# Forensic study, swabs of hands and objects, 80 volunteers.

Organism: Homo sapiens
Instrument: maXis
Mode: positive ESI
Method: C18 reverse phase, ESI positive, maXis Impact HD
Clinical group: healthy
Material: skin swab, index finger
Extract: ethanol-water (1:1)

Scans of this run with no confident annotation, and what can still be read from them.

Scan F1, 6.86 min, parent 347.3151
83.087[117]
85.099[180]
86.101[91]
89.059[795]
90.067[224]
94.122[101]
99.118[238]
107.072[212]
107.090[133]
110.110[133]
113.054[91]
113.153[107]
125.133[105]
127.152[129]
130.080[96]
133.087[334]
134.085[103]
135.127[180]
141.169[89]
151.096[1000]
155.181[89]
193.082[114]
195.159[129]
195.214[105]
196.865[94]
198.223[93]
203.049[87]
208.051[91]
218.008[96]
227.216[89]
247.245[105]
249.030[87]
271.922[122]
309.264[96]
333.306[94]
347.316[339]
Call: Likely formula C20H42O4 ([M+H]+, ion C20H43O4+).

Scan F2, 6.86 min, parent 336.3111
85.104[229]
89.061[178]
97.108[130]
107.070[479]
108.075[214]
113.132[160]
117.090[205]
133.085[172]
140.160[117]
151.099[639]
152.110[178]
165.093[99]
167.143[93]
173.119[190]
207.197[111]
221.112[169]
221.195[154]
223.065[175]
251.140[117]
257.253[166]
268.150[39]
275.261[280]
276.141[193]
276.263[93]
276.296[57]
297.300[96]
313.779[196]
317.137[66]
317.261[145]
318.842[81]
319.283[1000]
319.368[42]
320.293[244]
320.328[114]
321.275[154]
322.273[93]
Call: Best ion formula, uncertain: C18H42NO4+. This ion alone may not settle the call.

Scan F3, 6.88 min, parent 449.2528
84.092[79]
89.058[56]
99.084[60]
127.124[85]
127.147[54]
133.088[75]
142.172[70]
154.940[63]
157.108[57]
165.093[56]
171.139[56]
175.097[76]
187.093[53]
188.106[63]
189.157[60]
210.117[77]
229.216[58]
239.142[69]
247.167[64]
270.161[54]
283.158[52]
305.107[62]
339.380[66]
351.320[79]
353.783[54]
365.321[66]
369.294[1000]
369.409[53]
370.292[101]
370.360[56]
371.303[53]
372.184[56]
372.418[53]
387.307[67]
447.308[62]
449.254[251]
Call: Likely formula C20H42O7S ([M+Na]+, ion C20H42NaO7S+).
Assigned peaks: m/z 127.147 C9H19+; m/z 165.093 C7H17O2S+; m/z 175.097 C8H15O4+; m/z 187.093 C7H16NaO4+; m/z 229.216 C14H29O2+; m/z 283.158 C12H27O5S+; m/z 369.294 C20H42NaO4+ (SO3 lost); m/z 449.254 precursor
Possible structures for C20H42O7S [M+Na]+ (probability): 2-[2-(2-tetradecoxyethoxy)ethoxy]ethyl hydrogen sulfate, CCCCCCCCCCCCCCOCCOCCOCCOS(=O)(=O)O (0.38); 1,1,1-triethoxytetradecan-2-yl hydrogen sulfate, CCCCCCCCCCCCC(OS(=O)(=O)O)C(OCC)(OCC)OCC (0.03); not listed (0.59)
